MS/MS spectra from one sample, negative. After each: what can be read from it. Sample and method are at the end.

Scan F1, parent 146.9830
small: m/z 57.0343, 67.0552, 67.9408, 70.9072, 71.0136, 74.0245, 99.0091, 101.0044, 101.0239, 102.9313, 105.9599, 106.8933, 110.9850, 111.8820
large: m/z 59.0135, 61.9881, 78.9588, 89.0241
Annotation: No confident formula. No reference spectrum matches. The spectrum may be mixed. Elutes at 1.4 min. Energy setting: 35.

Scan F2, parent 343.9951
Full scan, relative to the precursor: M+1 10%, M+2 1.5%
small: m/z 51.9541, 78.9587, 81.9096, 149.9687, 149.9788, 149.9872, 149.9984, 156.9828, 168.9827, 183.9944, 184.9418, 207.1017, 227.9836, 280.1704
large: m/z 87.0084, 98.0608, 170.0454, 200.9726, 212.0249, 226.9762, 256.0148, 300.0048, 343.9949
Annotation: Mass differences fit CO2 to 300.0048. No confident formula. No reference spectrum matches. Elutes at 1.4 min. Energy setting: 35.

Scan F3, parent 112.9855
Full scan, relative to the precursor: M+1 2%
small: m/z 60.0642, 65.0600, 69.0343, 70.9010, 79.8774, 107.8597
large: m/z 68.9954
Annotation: [M-H]- of C2HF3O2; best candidate, uncertain: Trifluoroacetic acid, O=C(O)C(F)(F)F. Class: Carboxylic acids and derivatives. Estimated probability 0.53. Elutes at 1.5 min. Energy setting: 35.
Assigned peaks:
  68.9954 CF3- (loss of CO2)
Possible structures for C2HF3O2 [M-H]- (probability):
  Trifluoroacetic acid, O=C(O)C(F)(F)F (53%)
  not listed (47%)

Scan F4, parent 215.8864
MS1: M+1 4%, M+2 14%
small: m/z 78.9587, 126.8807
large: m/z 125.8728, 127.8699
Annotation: Reads as inorganic or metal-containing ion. Estimated probability 0.80. Elutes at 1.5 min. Energy setting: 35.

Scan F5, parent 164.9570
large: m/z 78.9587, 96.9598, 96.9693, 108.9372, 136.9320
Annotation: [M+Na-2H]- of CH5O6P; best candidate, uncertain: dihydroxymethyl dihydrogen phosphate, O=P(O)(O)OC(O)O. This ion alone may not settle the call. Estimated probability 0.53. The spectrum may be mixed. Elutes at 1.6 min. Energy setting: 35.
Assigned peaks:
  78.9587 O3P- (loss of CH3NaO3)
  96.9693 H2O4P- (loss of CHNaO2)

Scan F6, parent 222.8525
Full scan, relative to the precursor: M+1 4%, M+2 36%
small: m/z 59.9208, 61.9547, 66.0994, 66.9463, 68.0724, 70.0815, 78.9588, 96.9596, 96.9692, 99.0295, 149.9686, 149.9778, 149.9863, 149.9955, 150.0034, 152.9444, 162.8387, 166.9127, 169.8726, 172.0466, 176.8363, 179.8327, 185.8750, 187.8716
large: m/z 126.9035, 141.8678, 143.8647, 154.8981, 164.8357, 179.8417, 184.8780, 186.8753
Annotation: Reads as inorganic or metal-containing ion. Estimated probability 0.65. Elutes at 1.7 min. Energy setting: 35.

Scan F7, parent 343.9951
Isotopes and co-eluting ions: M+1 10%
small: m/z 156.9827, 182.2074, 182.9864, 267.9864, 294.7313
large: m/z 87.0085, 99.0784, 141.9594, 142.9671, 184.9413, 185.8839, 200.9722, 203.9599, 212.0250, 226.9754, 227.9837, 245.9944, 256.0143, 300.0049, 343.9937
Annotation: Reads as inorganic or metal-containing ion. Estimated probability 0.80. Elutes at 1.7 min. Energy setting: 35.

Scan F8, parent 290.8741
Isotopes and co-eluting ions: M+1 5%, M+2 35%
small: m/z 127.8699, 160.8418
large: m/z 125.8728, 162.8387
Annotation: Reads as inorganic or metal-containing ion. Estimated probability 0.80. Elutes at 1.9 min. Energy setting: 35.

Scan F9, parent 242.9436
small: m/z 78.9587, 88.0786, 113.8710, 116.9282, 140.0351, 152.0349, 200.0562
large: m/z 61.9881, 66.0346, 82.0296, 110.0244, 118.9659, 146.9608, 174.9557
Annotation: No confident formula. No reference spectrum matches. The spectrum may be mixed. Elutes at 2.1 min. Energy setting: 35.

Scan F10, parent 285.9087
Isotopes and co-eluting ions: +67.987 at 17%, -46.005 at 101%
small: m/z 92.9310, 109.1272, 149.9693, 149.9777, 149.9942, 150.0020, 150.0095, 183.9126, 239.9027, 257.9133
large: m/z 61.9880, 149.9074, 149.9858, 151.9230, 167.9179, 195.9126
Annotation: Reads as inorganic or metal-containing ion. Estimated probability 0.80. Elutes at 2.2 min. Energy setting: 35.

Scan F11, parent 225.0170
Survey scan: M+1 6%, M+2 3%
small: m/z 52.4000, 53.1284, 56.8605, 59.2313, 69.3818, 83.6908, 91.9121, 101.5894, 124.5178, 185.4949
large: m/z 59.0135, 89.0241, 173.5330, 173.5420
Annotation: Best ion formula, uncertain: C6H10O7P-. A better scan would help confirm this. Much of the strong signal is not assigned to this ion. Elutes at 2.3 min. Energy setting: 35.

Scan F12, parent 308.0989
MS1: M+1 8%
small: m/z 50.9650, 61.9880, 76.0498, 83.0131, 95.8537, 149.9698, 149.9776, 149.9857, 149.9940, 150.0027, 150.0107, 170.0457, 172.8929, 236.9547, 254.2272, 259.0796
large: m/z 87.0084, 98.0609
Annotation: [M-H]- of C11H19NO9; best candidate, uncertain: N-acetylneuraminate, CC(=O)NC1C(O)CC(O)(C(=O)O)OC1C(O)C(O)CO. Estimated probability 0.66. Elutes at 2.3 min. Energy setting: 35.
Assigned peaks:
  87.0084 C3H3O3-
  98.0609 C5H8NO-
  170.0457 C7H8NO4-
Possible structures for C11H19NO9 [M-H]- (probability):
  N-acetylneuraminate, CC(=O)NC1C(O)CC(O)(C(=O)O)OC1C(O)C(O)CO (66%)
  Aceneuramic acid, CC(=O)NC(C(O)CC(=O)C(=O)O)C(O)C(O)C(O)CO (6%)
  not listed (28%)

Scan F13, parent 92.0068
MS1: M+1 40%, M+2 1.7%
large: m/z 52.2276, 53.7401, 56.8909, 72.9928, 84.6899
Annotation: Best ion formula, uncertain: C2H3O4-. The selected precursor is its M+1 isotope peak. Elutes at 2.3 min. Energy setting: 35.

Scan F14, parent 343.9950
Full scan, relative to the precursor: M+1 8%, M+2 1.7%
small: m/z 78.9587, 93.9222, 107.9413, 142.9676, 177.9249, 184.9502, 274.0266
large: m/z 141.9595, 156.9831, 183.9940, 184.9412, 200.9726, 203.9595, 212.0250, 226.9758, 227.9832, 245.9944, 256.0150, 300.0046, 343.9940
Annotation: Reads as inorganic or metal-containing ion. A better scan would help confirm this. Estimated probability 0.78. Elutes at 2.5 min. Energy setting: 35.

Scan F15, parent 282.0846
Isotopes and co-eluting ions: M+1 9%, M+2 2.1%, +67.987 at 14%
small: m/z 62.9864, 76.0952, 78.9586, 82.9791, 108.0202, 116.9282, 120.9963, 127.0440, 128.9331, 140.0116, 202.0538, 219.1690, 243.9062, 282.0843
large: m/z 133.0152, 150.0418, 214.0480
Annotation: C10H12N5O5-; most likely C10H13N5O5 as [M-H]-. No structure assigned. A better scan would help confirm this. Estimated probability 0.87. Elutes at 2.7 min. Energy setting: 35.
Assigned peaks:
  108.0202 C4H2N3O-
  150.0418 C5H4N5O-
  282.0843 C10H12N5O5- precursor
Possible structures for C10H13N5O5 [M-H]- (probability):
  Guanosine, Nc1nc2c(ncn2C2OC(CO)C(O)C2O)c(=O)[nH]1 (14%)
  not listed (86%)

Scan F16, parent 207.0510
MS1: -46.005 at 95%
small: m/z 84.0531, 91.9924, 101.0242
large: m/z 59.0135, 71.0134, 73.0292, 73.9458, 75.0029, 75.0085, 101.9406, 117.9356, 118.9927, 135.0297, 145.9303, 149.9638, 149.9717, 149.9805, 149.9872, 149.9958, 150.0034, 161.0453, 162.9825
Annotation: Composition C7H11O7-; not identified further. Much of the strong signal is not assigned to this ion. Elutes at 3.0 min. Energy setting: 35.

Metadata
Species: Homo sapiens
Mass spectrometer: Thermo Fusion Tribrid Orbitrap
Clinical group: non-IBD control
Treatment: none (non-IBD control)
Material: colon biopsy
Sample: factor: Control; sample source: Biopsy; chromatography: Reversed phase; ACQUITY UPLC CSH C18 (100 x 1 mm, 1.7 um)
Title: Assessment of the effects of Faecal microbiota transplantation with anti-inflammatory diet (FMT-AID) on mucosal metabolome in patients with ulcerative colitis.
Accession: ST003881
